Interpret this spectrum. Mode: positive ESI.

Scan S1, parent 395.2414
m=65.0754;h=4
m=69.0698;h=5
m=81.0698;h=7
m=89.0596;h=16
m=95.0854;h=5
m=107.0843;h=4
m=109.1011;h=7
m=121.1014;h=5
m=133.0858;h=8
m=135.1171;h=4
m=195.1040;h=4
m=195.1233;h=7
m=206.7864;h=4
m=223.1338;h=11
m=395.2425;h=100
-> Fragments with one fitting formula: 135.1171 C10H15+, 133.0858 C6H13O3+, 121.1014 C9H13+, 109.1011 C8H13+, 95.0854 C7H11+, 89.0596 C4H9O2+, 81.0698 C6H9+, 69.0698 C5H9+. tR 10.7 min.

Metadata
Sample origin: Burkholderia
MS platform: Orbitrap ID-X
Study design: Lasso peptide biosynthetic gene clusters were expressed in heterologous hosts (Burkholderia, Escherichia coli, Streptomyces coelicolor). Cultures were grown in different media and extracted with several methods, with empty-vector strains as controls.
Medium: 2S4G
Extract: butanol
Method: Orbitrap ID-X LC-MS/MS
Title: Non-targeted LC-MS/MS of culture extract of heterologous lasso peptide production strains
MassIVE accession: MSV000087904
